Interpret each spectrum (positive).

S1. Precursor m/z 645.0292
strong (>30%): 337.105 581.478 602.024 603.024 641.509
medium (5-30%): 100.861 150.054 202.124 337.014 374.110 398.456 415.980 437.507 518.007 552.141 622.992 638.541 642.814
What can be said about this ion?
Neutral losses: HNCO to 602.024. Retention time: 2.6 min.

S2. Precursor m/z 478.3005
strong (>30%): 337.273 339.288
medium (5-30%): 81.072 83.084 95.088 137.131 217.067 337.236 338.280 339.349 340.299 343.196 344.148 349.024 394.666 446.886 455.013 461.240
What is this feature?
Tentative formulas, best first: C23H44NO9+ 0.22. Retention time: 5.1 min.

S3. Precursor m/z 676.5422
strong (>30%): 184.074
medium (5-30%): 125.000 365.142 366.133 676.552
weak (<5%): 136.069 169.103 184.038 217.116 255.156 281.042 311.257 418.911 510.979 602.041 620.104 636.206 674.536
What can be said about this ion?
Tentative composition C37H76N2O6P+. What was isolated is the M+1 isotope of that ion. Confidence 0.63. Retention time: 5.3 min.

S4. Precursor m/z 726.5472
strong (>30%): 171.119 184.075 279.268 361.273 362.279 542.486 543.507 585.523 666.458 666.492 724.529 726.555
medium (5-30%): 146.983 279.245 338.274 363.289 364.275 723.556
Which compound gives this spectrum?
No annotation. Retention time: 5.7 min.

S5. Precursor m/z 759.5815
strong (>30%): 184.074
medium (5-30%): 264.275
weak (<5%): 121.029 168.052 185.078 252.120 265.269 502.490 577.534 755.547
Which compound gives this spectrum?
Likely the lipid SM 40:6;O2 (C45H81N2O6P, [M+H-H2O]+). Confidence 0.74. Retention time: 5.8 min.
Assigned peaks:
- 121.029 C7H5O2+
- 184.074 C5H15NO4P+

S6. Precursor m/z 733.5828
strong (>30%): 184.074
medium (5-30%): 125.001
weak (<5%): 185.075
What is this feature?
A weak lead: SM 35:1;O3, C40H81N2O7P, [M+H]+. Confidence 0.68. Retention time: 5.8 min.
Assigned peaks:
- 125.001 C2H6O4P+
- 184.074 C5H15NO4P+

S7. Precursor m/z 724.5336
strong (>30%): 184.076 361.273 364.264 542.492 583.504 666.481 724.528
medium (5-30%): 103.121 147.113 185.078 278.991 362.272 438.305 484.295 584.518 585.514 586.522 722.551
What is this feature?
No annotation. Retention time: 5.9 min.

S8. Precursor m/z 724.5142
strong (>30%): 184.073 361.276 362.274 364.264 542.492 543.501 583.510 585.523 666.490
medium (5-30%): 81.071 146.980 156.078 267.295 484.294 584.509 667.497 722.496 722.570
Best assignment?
By mass alone: 81.071 C6H9+. Retention time: 5.9 min.

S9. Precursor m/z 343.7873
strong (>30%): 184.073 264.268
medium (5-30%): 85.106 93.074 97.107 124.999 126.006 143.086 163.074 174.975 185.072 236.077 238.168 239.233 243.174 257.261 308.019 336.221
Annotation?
By mass alone: 143.086 C11H11+. Retention time: 6.0 min.

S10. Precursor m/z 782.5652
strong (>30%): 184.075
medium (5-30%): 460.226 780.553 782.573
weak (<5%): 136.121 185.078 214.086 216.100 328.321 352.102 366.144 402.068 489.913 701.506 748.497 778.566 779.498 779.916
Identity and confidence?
Likely the lipid PC 36:4 (C44H80NO8P, [M+H]+). Confidence 0.75. Retention time: 6.0 min.
Assigned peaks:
- 214.086 C13H12NO2+
- 328.321 C20H42NO2+
- 782.573 C44H81NO8P+ precursor

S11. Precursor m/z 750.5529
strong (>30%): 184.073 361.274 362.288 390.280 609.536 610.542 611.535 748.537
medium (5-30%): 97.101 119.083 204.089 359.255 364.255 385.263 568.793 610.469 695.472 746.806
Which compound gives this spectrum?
Neutral losses: C2H8NO4P to 609.536. By mass alone: 97.101 C7H13+. Retention time: 6.1 min.

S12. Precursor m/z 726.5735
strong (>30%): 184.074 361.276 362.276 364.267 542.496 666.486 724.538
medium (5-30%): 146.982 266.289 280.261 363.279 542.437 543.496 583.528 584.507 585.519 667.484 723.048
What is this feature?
No annotation. Retention time: 6.2 min.

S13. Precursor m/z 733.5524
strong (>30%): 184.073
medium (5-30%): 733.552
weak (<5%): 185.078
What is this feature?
Tentative formulas, best first: C39H78N2O8P+ 0.10. Retention time: 6.3 min.

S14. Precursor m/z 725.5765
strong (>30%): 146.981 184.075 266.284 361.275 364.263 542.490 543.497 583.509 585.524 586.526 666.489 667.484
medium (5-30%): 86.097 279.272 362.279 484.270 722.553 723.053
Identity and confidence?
By mass alone: 86.097 C5H12N+. Retention time: 6.4 min.

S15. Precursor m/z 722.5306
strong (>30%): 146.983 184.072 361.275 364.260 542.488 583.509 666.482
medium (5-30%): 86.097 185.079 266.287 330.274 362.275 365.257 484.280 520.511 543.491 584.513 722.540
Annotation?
By mass alone: 86.097 C5H12N+. Retention time: 6.5 min.

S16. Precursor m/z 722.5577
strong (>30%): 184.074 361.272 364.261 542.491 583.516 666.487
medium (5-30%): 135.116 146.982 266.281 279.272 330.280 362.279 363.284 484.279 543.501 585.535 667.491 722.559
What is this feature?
Neutral losses: C6H12O6 to 542.491. Retention time: 6.6 min.

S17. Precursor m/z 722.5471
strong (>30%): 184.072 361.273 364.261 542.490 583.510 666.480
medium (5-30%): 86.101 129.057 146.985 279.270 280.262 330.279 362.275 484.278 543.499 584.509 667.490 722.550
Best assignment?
Neutral losses: C4H8 to 666.480. Retention time: 6.7 min.

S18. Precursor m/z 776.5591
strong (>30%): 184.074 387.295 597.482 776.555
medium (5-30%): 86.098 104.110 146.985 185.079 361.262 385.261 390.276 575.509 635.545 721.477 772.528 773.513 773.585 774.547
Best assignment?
Tentative composition C45H79NO7P+. Confidence 0.74. Retention time: 6.9 min.
Assigned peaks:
- 146.985 C4H4O4P+
- 184.074 C5H15NO4P+
- 390.276 C20H41NO4P+
- 635.545 C43H71O3+
- 776.555 C45H79NO7P+ precursor

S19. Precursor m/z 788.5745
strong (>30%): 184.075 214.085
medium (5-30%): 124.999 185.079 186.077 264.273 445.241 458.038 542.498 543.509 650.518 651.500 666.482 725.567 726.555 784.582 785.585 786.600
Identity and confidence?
Tentative composition C43H83NO9P+. This scan alone may not settle the call. Confidence 0.53. Retention time: 6.9 min.
Assigned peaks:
- 124.999 C2H6O4P+

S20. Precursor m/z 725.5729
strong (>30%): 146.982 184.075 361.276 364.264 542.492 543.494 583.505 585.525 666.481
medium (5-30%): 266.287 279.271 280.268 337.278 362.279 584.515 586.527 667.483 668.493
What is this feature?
No confident match or formula. Retention time: 7.0 min.

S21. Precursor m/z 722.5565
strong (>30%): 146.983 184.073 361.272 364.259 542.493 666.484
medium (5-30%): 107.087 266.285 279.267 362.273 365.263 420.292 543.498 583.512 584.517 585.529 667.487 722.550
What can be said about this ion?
Neutral losses: C6H12O6 to 542.493. Retention time: 7.0 min.

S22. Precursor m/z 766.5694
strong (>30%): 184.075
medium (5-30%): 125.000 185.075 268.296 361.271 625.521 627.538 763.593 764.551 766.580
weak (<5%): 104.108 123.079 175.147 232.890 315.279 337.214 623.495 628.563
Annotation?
Tentative composition C44H81NO7P+. Confidence 0.66. Retention time: 7.0 min.
Assigned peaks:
- 125.000 C2H6O4P+
- 175.147 C13H19+
- 627.538 C41H71O4+
- 766.580 C44H81NO7P+ precursor

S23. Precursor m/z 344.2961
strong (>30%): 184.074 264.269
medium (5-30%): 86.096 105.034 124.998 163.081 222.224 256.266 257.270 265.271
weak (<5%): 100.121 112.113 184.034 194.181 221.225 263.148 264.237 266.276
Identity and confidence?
Tentative formulas, best first: C23H38NO+ 0.84. Assuming C23H38NO+: assigned ions: 264.269 C18H34N+, 256.266 C16H34NO+, 105.034 C7H5O+, 86.096 C5H12N+. Retention time: 7.1 min.

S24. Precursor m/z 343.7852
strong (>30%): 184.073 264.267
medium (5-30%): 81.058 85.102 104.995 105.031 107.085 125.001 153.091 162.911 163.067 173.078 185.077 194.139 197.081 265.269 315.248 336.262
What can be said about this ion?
By mass alone: 107.085 C8H11+, 85.102 C6H13+. Retention time: 8.1 min.

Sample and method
Mass spectrometer: impact
Sample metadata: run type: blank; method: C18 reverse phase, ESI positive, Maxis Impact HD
Project: Malawi Legume Study
Tags: Stool, metabolomics
